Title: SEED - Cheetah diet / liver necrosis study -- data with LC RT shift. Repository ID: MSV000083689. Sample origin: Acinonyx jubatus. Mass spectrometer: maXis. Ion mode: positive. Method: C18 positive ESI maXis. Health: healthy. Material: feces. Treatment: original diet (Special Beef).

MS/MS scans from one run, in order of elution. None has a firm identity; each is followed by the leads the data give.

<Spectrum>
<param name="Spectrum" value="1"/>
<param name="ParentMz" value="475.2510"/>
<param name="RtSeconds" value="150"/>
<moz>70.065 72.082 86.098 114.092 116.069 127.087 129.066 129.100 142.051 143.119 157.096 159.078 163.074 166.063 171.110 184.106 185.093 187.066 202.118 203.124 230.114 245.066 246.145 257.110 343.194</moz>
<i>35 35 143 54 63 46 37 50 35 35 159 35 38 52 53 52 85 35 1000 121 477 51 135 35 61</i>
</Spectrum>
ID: Ion formula probably C19H35N6O8+.

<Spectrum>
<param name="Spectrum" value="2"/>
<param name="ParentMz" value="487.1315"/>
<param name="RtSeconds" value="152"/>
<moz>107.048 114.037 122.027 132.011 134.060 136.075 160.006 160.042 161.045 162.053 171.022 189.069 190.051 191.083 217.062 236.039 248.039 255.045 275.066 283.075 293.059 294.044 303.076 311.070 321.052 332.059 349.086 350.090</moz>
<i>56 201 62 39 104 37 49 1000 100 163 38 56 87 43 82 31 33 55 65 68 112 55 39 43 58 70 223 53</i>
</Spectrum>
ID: Main product ions: 293.059 C13H13N2O4S+, 160.042 C6H10NO2S+, 114.037 C5H8NS+. Ion formula probably C19H27N4O7S2+.

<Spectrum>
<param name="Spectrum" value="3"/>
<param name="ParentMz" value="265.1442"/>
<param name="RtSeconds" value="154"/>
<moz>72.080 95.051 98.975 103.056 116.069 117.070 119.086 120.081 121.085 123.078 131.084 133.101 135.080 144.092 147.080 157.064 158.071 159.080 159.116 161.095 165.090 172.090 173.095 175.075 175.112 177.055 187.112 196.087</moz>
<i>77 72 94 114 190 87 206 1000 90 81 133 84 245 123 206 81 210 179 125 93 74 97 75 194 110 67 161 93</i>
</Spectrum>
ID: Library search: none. No formula scored well. Losses from the precursor: C6H10O4 to 119.086. Fragments with one fitting formula: 158.071 C9H8N3+, 135.080 C9H11O+, 119.086 C9H11+.

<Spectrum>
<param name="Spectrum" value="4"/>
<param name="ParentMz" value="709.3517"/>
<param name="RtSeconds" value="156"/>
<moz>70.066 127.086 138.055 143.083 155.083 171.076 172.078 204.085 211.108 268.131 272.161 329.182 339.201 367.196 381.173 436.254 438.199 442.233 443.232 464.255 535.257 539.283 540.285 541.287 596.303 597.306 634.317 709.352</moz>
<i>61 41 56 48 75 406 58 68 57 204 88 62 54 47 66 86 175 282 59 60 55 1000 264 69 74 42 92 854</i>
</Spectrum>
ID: Peaks explained: 442.233 C24H32N3O5+, 171.076 C7H11N2O3+. Ion formula probably C31H49N8O11+.

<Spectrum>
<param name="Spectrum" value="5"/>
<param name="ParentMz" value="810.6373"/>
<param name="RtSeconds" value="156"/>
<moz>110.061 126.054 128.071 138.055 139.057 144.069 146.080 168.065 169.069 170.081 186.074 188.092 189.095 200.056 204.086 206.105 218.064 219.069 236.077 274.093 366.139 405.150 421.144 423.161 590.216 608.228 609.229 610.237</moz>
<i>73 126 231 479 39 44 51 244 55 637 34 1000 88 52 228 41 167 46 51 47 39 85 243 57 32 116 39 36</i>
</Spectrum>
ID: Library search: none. No formula scored well. Fragments with one fitting formula: 170.081 C8H12NO3+, 168.065 C8H10NO3+, 138.055 C7H8NO2+.

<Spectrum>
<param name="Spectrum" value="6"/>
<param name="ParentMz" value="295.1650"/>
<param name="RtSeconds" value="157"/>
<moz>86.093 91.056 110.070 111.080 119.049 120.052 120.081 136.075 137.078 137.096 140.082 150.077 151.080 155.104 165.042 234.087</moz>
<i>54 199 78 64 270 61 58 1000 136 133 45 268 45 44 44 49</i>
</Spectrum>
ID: [M+H]+ of C15H22N2O4; probably H-Tyr-Leu-OH, CC(C)CC(NC(=O)C(N)Cc1ccc(O)cc1)C(=O)O or a near isomer. This scan alone may not settle the call.

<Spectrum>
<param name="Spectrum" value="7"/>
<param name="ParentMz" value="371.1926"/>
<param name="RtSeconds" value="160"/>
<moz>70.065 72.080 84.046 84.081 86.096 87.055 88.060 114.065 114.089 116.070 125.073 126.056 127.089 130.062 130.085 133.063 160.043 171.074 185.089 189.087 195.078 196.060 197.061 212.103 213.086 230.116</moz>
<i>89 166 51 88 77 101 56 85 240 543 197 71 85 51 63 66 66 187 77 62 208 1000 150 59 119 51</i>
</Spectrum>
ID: Ion formula probably C16H27N4O6+. Another ion of the same compound would help confirm this.

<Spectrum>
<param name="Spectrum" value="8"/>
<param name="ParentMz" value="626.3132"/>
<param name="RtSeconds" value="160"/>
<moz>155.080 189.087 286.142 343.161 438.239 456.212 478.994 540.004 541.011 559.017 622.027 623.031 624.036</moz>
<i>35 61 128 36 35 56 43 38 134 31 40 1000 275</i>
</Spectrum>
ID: Ion formula probably C27H44N7O10+. Some main peaks are unassigned, so the spectrum may be mixed.

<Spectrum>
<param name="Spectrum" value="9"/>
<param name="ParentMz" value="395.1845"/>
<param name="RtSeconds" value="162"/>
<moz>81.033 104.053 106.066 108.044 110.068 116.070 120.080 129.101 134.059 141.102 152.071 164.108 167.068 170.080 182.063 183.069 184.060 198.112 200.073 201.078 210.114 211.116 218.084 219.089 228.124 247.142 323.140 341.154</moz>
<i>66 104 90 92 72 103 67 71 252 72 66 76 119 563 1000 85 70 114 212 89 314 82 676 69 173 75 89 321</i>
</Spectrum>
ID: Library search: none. No formula scored well. Fragments with one fitting formula: 141.102 C7H13N2O+, 116.070 C5H10NO2+, 108.044 C6H6NO+.

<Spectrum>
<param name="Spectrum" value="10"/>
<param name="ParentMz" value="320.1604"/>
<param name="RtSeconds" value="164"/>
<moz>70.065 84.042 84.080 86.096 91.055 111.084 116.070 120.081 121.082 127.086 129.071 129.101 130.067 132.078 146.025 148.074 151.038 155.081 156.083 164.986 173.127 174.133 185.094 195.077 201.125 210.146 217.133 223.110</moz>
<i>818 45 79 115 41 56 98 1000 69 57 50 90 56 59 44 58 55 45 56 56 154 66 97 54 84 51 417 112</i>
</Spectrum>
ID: [M+H]+ of C16H21N3O4; probably Pro-Phe-Gly, O=C(O)CNC(=O)C(Cc1ccccc1)NC(=O)C1CCCN1 or a near isomer.
Structure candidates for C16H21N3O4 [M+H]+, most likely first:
- Pro-Phe-Gly, O=C(O)CNC(=O)C(Cc1ccccc1)NC(=O)C1CCCN1 (0.71)
- something else (0.29)

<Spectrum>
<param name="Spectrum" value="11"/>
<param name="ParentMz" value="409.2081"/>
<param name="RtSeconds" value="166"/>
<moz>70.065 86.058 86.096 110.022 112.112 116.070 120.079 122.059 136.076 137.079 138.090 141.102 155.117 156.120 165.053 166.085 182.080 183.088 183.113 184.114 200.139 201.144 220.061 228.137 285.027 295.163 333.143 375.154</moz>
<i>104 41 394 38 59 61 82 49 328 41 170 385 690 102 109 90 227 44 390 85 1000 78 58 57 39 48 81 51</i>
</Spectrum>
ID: Tentatively Asn-Leu-Tyr, CC(C)CC(NC(=O)C(N)CC(N)=O)C(=O)NC(Cc1ccc(O)cc1)C(=O)O or a related isomer (C19H28N4O6, [M+H]+).
Structure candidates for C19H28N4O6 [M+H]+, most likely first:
- Asn-Leu-Tyr, CC(C)CC(NC(=O)C(N)CC(N)=O)C(=O)NC(Cc1ccc(O)cc1)C(=O)O (0.42)
- Asn-Ile-Tyr, CCC(C)C(NC(=O)C(N)CC(N)=O)C(=O)NC(Cc1ccc(O)cc1)C(=O)O (0.10)
- something else (0.48)

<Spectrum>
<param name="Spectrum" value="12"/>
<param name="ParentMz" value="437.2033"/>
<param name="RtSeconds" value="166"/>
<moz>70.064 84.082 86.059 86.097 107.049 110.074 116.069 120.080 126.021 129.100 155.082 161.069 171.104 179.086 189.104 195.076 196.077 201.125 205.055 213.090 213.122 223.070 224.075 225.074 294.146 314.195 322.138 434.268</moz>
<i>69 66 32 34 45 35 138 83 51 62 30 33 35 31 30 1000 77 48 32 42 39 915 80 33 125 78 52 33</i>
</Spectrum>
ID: Main product ions: 322.138 C15H20N3O5+, 223.070 C10H11N2O4+, 195.076 C9H11N2O3+, 120.080 C8H10N+, 107.049 C7H7O+, 70.064 C4H8N+. Ion formula probably C20H29N4O7+.

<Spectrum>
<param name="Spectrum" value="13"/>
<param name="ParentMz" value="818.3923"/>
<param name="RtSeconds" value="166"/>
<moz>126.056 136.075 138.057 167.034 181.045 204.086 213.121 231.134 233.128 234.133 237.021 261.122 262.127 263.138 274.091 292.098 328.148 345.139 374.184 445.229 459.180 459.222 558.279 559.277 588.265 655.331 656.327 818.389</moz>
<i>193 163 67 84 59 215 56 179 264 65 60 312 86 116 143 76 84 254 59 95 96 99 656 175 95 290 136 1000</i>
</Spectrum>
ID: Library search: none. No formula scored well.

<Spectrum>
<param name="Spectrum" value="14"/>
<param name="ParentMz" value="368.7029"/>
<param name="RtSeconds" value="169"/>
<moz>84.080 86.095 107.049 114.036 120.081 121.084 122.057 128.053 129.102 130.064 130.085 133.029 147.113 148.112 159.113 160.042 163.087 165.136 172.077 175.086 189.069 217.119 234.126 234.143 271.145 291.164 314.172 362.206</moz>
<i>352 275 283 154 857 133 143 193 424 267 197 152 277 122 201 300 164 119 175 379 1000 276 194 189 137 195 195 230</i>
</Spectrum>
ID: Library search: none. No formula scored well. Fragments with one fitting formula: 120.081 C8H10N+, 107.049 C7H7O+, 84.080 C5H10N+. Often a marker: 120.081 (phenylalanine immonium), 84.080 (lysine or pipecolate immonium); isomers are possible.

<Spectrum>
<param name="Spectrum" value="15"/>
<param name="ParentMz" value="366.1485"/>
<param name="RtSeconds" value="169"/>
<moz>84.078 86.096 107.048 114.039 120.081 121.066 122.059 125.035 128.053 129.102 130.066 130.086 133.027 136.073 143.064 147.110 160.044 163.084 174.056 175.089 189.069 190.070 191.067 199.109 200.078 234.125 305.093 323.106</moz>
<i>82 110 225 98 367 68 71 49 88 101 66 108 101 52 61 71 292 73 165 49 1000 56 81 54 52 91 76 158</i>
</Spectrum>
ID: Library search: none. Candidate ion formulas, none certain: C17H24N3O4S+ (65% of fragment height). Fragments with one fitting formula: 130.086 C6H12NO2+, 120.081 C8H10N+, 86.096 C5H12N+. Often a marker: 120.081 (phenylalanine immonium); isomers are possible.

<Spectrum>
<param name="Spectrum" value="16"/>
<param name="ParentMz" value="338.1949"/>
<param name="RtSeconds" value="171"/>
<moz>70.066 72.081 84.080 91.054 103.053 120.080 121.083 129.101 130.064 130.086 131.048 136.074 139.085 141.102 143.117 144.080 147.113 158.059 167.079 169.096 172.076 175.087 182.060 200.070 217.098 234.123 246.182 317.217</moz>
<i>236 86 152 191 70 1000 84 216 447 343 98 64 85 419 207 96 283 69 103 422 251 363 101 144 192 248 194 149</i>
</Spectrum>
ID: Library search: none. No formula scored well. Fragments with one fitting formula: 141.102 C7H13N2O+, 130.064 C9H8N+, 120.080 C8H10N+. Often a marker: 130.064 (indole methylene), 120.080 (phenylalanine immonium); isomers are possible.

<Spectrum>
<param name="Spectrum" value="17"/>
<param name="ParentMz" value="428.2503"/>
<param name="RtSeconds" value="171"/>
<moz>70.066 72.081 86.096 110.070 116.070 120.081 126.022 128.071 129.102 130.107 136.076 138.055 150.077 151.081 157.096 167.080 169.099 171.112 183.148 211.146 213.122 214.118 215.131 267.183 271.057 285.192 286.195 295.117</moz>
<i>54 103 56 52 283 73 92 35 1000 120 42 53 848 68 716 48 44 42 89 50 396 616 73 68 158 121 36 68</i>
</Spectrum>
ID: Tentatively CC(C)C(NC(=O)CN)C(=O)NCC(=O)NC(C(=O)N1CCCC1C(=O)O)C(C)C or a related isomer (C19H33N5O6, [M+H]+). Likely class: Polypeptides.
Structure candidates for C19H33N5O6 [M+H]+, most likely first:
- CC(C)C(NC(=O)CN)C(=O)NCC(=O)NC(C(=O)N1CCCC1C(=O)O)C(C)C (0.59)
- something else (0.41)

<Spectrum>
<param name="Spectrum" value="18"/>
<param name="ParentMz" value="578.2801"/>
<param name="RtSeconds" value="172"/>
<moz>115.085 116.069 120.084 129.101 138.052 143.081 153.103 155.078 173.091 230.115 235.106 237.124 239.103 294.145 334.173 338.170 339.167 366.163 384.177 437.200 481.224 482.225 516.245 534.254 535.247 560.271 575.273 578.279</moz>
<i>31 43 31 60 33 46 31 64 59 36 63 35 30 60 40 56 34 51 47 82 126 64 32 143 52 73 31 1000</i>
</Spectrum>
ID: Likely formula C25H41N5O9 ([M+Na]+, ion C25H41N5NaO9+). Another ion of the same compound would help confirm this.

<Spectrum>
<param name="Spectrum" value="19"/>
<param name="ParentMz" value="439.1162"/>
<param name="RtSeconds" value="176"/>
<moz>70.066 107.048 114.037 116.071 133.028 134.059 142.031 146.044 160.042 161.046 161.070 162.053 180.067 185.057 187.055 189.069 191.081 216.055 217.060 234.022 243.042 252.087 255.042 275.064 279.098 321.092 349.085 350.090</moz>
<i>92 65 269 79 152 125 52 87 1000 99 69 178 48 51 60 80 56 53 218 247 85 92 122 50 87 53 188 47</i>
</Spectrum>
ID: Assigned ions: 349.085 C16H17N2O5S+, 234.022 C11H8NO3S+, 217.060 C11H9N2O3+, 160.042 C6H10NO2S+, 133.028 C8H5O2+, 114.037 C5H8NS+. Ion formula probably C19H23N2O8S+.
